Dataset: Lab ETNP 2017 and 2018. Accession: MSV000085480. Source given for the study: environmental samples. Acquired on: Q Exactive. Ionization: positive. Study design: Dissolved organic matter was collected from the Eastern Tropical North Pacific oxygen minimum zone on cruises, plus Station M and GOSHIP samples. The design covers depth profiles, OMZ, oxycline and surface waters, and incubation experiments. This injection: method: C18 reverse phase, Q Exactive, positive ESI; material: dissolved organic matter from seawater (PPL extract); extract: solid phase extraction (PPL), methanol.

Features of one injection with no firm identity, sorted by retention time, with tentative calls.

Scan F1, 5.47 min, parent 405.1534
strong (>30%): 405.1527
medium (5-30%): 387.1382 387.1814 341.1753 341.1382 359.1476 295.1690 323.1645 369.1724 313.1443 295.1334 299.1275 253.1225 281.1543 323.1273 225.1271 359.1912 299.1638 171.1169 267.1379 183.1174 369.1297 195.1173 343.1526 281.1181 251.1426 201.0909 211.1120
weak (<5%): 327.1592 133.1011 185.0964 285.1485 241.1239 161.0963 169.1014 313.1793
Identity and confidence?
Composition C21H25O8+; not identified further. May be an in-source fragment. Estimated probability 0.94.
Peak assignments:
  133.1011 C10H13+
  161.0963 C11H13O+
  169.1014 C13H13+
  171.1169 C13H15+
  183.1174 C14H15+
  185.0964 C13H13O+
  195.1173 C15H15+
  201.0909 C13H13O2+
  211.1120 C15H15O+
  225.1271 C16H17O+
  251.1426 C18H19O+
  253.1225 C17H17O2+
  267.1379 C18H19O2+
  281.1181 C18H17O3+
  281.1543 C19H21O2+
  285.1485 C18H21O3+
  295.1334 C19H19O3+
  299.1275 C18H19O4+
  299.1638 C19H23O3+
  313.1443 C19H21O4+
  323.1273 C20H19O4+
  327.1592 C20H23O4+
  341.1382 C20H21O5+
  405.1527 precursor

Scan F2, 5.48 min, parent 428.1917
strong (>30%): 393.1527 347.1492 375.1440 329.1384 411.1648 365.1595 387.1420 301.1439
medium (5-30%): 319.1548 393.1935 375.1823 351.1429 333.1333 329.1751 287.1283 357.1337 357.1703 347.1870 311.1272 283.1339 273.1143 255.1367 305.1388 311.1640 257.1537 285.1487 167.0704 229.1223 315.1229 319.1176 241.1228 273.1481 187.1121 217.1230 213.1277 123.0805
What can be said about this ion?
C20H30NO9+; most likely C20H26O9 as [M+NH4]+. No structure assigned. Estimated probability 0.95.
Peak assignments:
  123.0805 C8H11O+
  167.0704 C9H11O3+
  187.1121 C13H15O+
  213.1277 C15H17O+
  217.1230 C14H17O2+
  229.1223 C15H17O2+
  257.1537 C17H21O2+
  273.1481 C17H21O3+
  283.1339 C18H19O3+
  285.1487 C18H21O3+
  287.1283 C17H19O4+
  301.1439 C18H21O4+
  305.1388 C17H21O5+
  311.1272 C19H19O4+
  315.1229 C18H19O5+
  319.1176 C17H19O6+
  319.1548 C18H23O5+
  329.1384 C19H21O5+
  333.1333 C18H21O6+
  347.1492 C19H23O6+
  357.1337 C20H21O6+
  365.1595 C19H25O7+
  375.1440 C20H23O7+
  411.1648 C20H27O9+

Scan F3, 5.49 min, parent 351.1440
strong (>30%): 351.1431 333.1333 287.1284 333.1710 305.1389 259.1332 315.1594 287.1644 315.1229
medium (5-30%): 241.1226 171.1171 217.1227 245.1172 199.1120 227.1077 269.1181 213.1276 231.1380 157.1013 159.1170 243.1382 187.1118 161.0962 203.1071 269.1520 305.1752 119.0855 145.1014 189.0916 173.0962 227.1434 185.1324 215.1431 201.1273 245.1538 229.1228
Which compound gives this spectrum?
C18H23O7+; most likely C18H22O7 as [M+H]+. No structure assigned. Estimated probability 0.88.
Peak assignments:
  119.0855 C9H11+
  145.1014 C11H13+
  157.1013 C12H13+
  159.1170 C12H15+
  161.0962 C11H13O+
  171.1171 C13H15+
  173.0962 C12H13O+
  185.1324 C14H17+
  187.1118 C13H15O+
  189.0916 C12H13O2+
  199.1120 C14H15O+
  201.1273 C14H17O+
  203.1071 C13H15O2+
  213.1276 C15H17O+
  215.1431 C15H19O+
  217.1227 C14H17O2+
  227.1077 C15H15O2+
  227.1434 C16H19O+
  229.1228 C15H17O2+
  231.1380 C15H19O2+
  241.1226 C16H17O2+
  243.1382 C16H19O2+
  245.1172 C15H17O3+
  245.1538 C16H21O2+
  259.1332 C16H19O3+
  269.1181 C17H17O3+
  287.1284 C17H19O4+
  305.1389 C17H21O5+
  315.1229 C18H19O5+
  333.1333 C18H21O6+
  351.1431 precursor

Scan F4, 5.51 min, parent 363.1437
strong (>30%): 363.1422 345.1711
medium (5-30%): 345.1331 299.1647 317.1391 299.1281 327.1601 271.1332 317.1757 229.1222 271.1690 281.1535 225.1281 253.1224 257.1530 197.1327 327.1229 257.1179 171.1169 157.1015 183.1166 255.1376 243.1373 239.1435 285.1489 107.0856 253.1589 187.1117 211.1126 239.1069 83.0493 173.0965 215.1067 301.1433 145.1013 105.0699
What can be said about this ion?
C19H23O7+; most likely C19H22O7 as [M+H]+. No structure assigned. Estimated probability 0.90.
Peak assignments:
  83.0493 C5H7O+
  105.0699 C8H9+
  107.0856 C8H11+
  145.1013 C11H13+
  157.1015 C12H13+
  171.1169 C13H15+
  173.0965 C12H13O+
  183.1166 C14H15+
  187.1117 C13H15O+
  197.1327 C15H17+
  211.1126 C15H15O+
  215.1067 C14H15O2+
  225.1281 C16H17O+
  229.1222 C15H17O2+
  239.1069 C16H15O2+
  239.1435 C17H19O+
  243.1373 C16H19O2+
  253.1224 C17H17O2+
  255.1376 C17H19O2+
  257.1179 C16H17O3+
  257.1530 C17H21O2+
  271.1332 C17H19O3+
  285.1489 C18H21O3+
  299.1281 C18H19O4+
  301.1433 C18H21O4+
  317.1391 C18H21O5+
  327.1229 C19H19O5+
  345.1331 C19H21O6+
  363.1422 precursor

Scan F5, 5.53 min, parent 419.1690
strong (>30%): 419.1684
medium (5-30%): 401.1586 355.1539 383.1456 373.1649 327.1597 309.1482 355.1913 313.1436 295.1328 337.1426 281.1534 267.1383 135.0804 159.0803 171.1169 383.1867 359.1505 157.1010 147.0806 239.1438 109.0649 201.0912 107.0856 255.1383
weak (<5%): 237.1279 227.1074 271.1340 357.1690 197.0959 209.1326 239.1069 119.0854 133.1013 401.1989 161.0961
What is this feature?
Tentative composition C22H27O8+. Estimated probability 0.73.
Peak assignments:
  107.0856 C8H11+
  109.0649 C7H9O+
  119.0854 C9H11+
  133.1013 C10H13+
  135.0804 C9H11O+
  147.0806 C10H11O+
  157.1010 C12H13+
  159.0803 C11H11O+
  161.0961 C11H13O+
  171.1169 C13H15+
  197.0959 C14H13O+
  201.0912 C13H13O2+
  209.1326 C16H17+
  227.1074 C15H15O2+
  237.1279 C17H17O+
  239.1069 C16H15O2+
  239.1438 C17H19O+
  255.1383 C17H19O2+
  267.1383 C18H19O2+
  271.1340 C17H19O3+
  281.1534 C19H21O2+
  295.1328 C19H19O3+
  309.1482 C20H21O3+
  313.1436 C19H21O4+
  327.1597 C20H23O4+
  355.1539 C21H23O5+
  357.1690 C21H25O5+
  373.1649 C21H25O6+
  401.1586 C22H25O7+
  419.1684 precursor

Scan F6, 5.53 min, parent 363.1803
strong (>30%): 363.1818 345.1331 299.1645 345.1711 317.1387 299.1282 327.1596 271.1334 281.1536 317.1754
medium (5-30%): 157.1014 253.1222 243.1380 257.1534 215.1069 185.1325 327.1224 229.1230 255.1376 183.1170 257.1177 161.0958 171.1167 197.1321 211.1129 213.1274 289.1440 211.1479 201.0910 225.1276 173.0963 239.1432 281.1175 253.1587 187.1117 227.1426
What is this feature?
C20H27O6+; most likely C20H26O6 as [M+H]+. No structure assigned. Estimated probability 0.91.
Peak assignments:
  157.1014 C12H13+
  161.0958 C11H13O+
  171.1167 C13H15+
  173.0963 C12H13O+
  183.1170 C14H15+
  185.1325 C14H17+
  187.1117 C13H15O+
  197.1321 C15H17+
  201.0910 C13H13O2+
  211.1129 C15H15O+
  211.1479 C16H19+
  213.1274 C15H17O+
  215.1069 C14H15O2+
  225.1276 C16H17O+
  227.1426 C16H19O+
  229.1230 C15H17O2+
  239.1432 C17H19O+
  243.1380 C16H19O2+
  253.1222 C17H17O2+
  253.1587 C18H21O+
  255.1376 C17H19O2+
  257.1177 C16H17O3+
  257.1534 C17H21O2+
  271.1334 C17H19O3+
  281.1175 C18H17O3+
  281.1536 C19H21O2+
  289.1440 C17H21O4+
  299.1282 C18H19O4+
  299.1645 C19H23O3+
  317.1387 C18H21O5+
  317.1754 C19H25O4+
  327.1596 C20H23O4+
  363.1818 precursor

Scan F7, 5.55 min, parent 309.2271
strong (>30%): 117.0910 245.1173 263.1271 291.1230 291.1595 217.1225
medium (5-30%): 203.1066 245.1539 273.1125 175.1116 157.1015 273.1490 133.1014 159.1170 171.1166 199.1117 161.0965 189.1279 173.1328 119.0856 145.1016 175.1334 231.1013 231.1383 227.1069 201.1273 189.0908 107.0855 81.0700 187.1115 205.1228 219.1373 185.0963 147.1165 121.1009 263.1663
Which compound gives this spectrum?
C15H33O6+; most likely C15H32O6 as [M+H]+. No structure assigned. Much of the strong signal is not assigned to this ion.

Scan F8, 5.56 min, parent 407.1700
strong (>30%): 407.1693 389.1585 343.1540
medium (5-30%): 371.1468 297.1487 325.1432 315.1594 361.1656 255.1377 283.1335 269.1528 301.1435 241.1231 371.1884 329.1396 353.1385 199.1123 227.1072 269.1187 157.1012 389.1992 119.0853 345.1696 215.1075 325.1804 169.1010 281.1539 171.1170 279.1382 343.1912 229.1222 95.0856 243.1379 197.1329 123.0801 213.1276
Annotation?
C21H27O8+; most likely C21H26O8 as [M+H]+. No structure assigned. Estimated probability 0.83.
Peak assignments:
  95.0856 C7H11+
  119.0853 C9H11+
  123.0801 C8H11O+
  157.1012 C12H13+
  169.1010 C13H13+
  171.1170 C13H15+
  197.1329 C15H17+
  199.1123 C14H15O+
  213.1276 C15H17O+
  215.1075 C14H15O2+
  227.1072 C15H15O2+
  229.1222 C15H17O2+
  241.1231 C16H17O2+
  243.1379 C16H19O2+
  255.1377 C17H19O2+
  279.1382 C19H19O2+
  281.1539 C19H21O2+
  283.1335 C18H19O3+
  297.1487 C19H21O3+
  301.1435 C18H21O4+
  315.1594 C19H23O4+
  325.1432 C20H21O4+
  343.1540 C20H23O5+
  345.1696 C20H25O5+
  353.1385 C21H21O5+
  361.1656 C20H25O6+
  407.1693 precursor

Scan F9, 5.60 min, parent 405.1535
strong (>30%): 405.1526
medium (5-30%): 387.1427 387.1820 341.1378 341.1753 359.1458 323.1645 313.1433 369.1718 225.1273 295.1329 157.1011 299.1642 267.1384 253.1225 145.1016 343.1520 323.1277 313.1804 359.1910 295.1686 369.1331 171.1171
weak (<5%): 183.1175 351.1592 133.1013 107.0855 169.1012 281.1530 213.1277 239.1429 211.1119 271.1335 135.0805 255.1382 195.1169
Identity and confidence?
Tentative composition C21H25O8+. A better scan would help confirm this. Estimated probability 0.78.
Peak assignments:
  107.0855 C8H11+
  133.1013 C10H13+
  135.0805 C9H11O+
  145.1016 C11H13+
  157.1011 C12H13+
  169.1012 C13H13+
  171.1171 C13H15+
  183.1175 C14H15+
  195.1169 C15H15+
  211.1119 C15H15O+
  213.1277 C15H17O+
  225.1273 C16H17O+
  239.1429 C17H19O+
  253.1225 C17H17O2+
  255.1382 C17H19O2+
  267.1384 C18H19O2+
  271.1335 C17H19O3+
  281.1530 C19H21O2+
  295.1329 C19H19O3+
  299.1642 C19H23O3+
  313.1433 C19H21O4+
  323.1277 C20H19O4+
  341.1378 C20H21O5+
  369.1331 C21H21O6+
  405.1526 precursor

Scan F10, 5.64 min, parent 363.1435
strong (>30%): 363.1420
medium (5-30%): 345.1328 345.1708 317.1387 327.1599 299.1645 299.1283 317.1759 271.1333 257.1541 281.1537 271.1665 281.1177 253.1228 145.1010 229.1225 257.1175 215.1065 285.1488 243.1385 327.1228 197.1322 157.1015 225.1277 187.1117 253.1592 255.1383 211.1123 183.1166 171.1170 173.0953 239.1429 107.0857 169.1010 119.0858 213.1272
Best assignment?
Composition C19H23O7+; not identified further. Estimated probability 0.99.
Peak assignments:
  107.0857 C8H11+
  119.0858 C9H11+
  145.1010 C11H13+
  157.1015 C12H13+
  169.1010 C13H13+
  171.1170 C13H15+
  173.0953 C12H13O+
  183.1166 C14H15+
  187.1117 C13H15O+
  197.1322 C15H17+
  211.1123 C15H15O+
  213.1272 C15H17O+
  215.1065 C14H15O2+
  225.1277 C16H17O+
  229.1225 C15H17O2+
  239.1429 C17H19O+
  243.1385 C16H19O2+
  253.1228 C17H17O2+
  255.1383 C17H19O2+
  257.1175 C16H17O3+
  257.1541 C17H21O2+
  271.1333 C17H19O3+
  281.1177 C18H17O3+
  285.1488 C18H21O3+
  299.1283 C18H19O4+
  317.1387 C18H21O5+
  327.1228 C19H19O5+
  345.1328 C19H21O6+
  363.1420 precursor

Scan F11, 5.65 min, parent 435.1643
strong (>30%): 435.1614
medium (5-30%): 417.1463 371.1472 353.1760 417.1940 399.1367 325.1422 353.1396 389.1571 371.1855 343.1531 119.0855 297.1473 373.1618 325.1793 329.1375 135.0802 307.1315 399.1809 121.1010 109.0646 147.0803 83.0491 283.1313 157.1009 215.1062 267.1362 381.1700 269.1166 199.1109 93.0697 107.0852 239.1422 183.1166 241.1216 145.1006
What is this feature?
Fragments with one fitting formula: 157.1009 C12H13+, 147.0803 C10H11O+, 135.0802 C9H11O+, 121.1010 C9H13+, 119.0855 C9H11+, 109.0646 C7H9O+, 107.0852 C8H11+, 93.0697 C7H9+, 83.0491 C5H7O+. Formula: undetermined. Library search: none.

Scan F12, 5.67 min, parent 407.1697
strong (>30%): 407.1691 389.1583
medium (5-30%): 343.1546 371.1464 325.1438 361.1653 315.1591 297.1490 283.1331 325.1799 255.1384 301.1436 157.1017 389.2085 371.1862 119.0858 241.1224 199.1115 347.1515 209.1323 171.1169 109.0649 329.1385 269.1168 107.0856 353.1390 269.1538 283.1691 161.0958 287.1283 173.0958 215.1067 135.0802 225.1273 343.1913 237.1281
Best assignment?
C21H27O8+; most likely C21H26O8 as [M+H]+. No structure assigned. Estimated probability 0.85.
Peak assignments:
  107.0856 C8H11+
  109.0649 C7H9O+
  119.0858 C9H11+
  135.0802 C9H11O+
  157.1017 C12H13+
  161.0958 C11H13O+
  171.1169 C13H15+
  173.0958 C12H13O+
  199.1115 C14H15O+
  209.1323 C16H17+
  215.1067 C14H15O2+
  225.1273 C16H17O+
  237.1281 C17H17O+
  241.1224 C16H17O2+
  255.1384 C17H19O2+
  269.1168 C17H17O3+
  269.1538 C18H21O2+
  283.1331 C18H19O3+
  283.1691 C19H23O2+
  287.1283 C17H19O4+
  297.1490 C19H21O3+
  301.1436 C18H21O4+
  315.1591 C19H23O4+
  325.1438 C20H21O4+
  329.1385 C19H21O5+
  343.1546 C20H23O5+
  353.1390 C21H21O5+
  361.1653 C20H25O6+
  407.1691 precursor

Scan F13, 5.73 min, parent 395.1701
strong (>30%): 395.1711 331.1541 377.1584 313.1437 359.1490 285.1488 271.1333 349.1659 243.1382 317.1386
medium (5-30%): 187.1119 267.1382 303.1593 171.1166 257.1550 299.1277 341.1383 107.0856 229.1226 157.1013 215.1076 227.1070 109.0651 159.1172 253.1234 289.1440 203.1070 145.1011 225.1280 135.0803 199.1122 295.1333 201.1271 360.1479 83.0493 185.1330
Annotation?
C20H27O8+; most likely C20H26O8 as [M+H]+. No structure assigned. Estimated probability 0.88.
Peak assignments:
  83.0493 C5H7O+
  107.0856 C8H11+
  109.0651 C7H9O+
  135.0803 C9H11O+
  145.1011 C11H13+
  157.1013 C12H13+
  159.1172 C12H15+
  171.1166 C13H15+
  185.1330 C14H17+
  187.1119 C13H15O+
  199.1122 C14H15O+
  201.1271 C14H17O+
  203.1070 C13H15O2+
  215.1076 C14H15O2+
  225.1280 C16H17O+
  227.1070 C15H15O2+
  229.1226 C15H17O2+
  243.1382 C16H19O2+
  253.1234 C17H17O2+
  267.1382 C18H19O2+
  271.1333 C17H19O3+
  285.1488 C18H21O3+
  289.1440 C17H21O4+
  295.1333 C19H19O3+
  299.1277 C18H19O4+
  303.1593 C18H23O4+
  313.1437 C19H21O4+
  317.1386 C18H21O5+
  331.1541 C19H23O5+
  341.1383 C20H21O5+
  349.1659 C19H25O6+
  359.1490 C20H23O6+
  395.1711 precursor

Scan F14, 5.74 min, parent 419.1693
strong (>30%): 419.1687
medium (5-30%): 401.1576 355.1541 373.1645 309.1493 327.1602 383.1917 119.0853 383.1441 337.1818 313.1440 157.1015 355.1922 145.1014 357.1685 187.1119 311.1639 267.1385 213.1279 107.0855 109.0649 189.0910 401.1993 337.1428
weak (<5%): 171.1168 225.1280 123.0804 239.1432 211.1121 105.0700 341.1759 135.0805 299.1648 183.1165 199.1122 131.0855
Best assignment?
Tentative composition C22H27O8+. Estimated probability 0.73.
Peak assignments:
  105.0700 C8H9+
  107.0855 C8H11+
  109.0649 C7H9O+
  119.0853 C9H11+
  123.0804 C8H11O+
  131.0855 C10H11+
  135.0805 C9H11O+
  145.1014 C11H13+
  157.1015 C12H13+
  171.1168 C13H15+
  183.1165 C14H15+
  187.1119 C13H15O+
  189.0910 C12H13O2+
  199.1122 C14H15O+
  211.1121 C15H15O+
  213.1279 C15H17O+
  225.1280 C16H17O+
  239.1432 C17H19O+
  267.1385 C18H19O2+
  299.1648 C19H23O3+
  309.1493 C20H21O3+
  311.1639 C20H23O3+
  313.1440 C19H21O4+
  327.1602 C20H23O4+
  337.1428 C21H21O4+
  341.1759 C21H25O4+
  355.1541 C21H23O5+
  373.1645 C21H25O6+
  419.1687 precursor

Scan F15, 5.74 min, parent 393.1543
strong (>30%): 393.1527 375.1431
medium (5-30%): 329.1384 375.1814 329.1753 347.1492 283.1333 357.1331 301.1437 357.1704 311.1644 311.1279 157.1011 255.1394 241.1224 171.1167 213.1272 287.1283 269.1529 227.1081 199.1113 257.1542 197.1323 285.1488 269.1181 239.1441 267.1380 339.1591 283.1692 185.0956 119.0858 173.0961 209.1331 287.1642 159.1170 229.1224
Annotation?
C20H25O8+; most likely C20H24O8 as [M+H]+. No structure assigned. Estimated probability 0.89.
Peak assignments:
  119.0858 C9H11+
  157.1011 C12H13+
  159.1170 C12H15+
  171.1167 C13H15+
  173.0961 C12H13O+
  185.0956 C13H13O+
  197.1323 C15H17+
  199.1113 C14H15O+
  209.1331 C16H17+
  213.1272 C15H17O+
  229.1224 C15H17O2+
  239.1441 C17H19O+
  241.1224 C16H17O2+
  257.1542 C17H21O2+
  267.1380 C18H19O2+
  269.1181 C17H17O3+
  269.1529 C18H21O2+
  283.1333 C18H19O3+
  285.1488 C18H21O3+
  287.1283 C17H19O4+
  287.1642 C18H23O3+
  301.1437 C18H21O4+
  311.1279 C19H19O4+
  329.1384 C19H21O5+
  347.1492 C19H23O6+
  357.1331 C20H21O6+
  375.1431 C20H23O7+
  393.1527 precursor

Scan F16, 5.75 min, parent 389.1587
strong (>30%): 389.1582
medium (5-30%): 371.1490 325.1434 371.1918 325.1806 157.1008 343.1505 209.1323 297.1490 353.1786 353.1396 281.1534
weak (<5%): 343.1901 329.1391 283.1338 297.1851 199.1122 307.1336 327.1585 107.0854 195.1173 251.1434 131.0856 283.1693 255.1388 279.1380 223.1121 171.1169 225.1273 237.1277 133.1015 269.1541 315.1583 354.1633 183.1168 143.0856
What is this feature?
Tentative composition C21H25O7+. Estimated probability 0.79.
Peak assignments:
  107.0854 C8H11+
  131.0856 C10H11+
  133.1015 C10H13+
  143.0856 C11H11+
  157.1008 C12H13+
  171.1169 C13H15+
  183.1168 C14H15+
  195.1173 C15H15+
  199.1122 C14H15O+
  209.1323 C16H17+
  223.1121 C16H15O+
  225.1273 C16H17O+
  237.1277 C17H17O+
  251.1434 C18H19O+
  255.1388 C17H19O2+
  269.1541 C18H21O2+
  279.1380 C19H19O2+
  281.1534 C19H21O2+
  283.1338 C18H19O3+
  283.1693 C19H23O2+
  297.1490 C19H21O3+
  307.1336 C20H19O3+
  315.1583 C19H23O4+
  325.1434 C20H21O4+
  327.1585 C20H23O4+
  329.1391 C19H21O5+
  353.1396 C21H21O5+
  371.1490 C21H23O6+
  389.1582 precursor
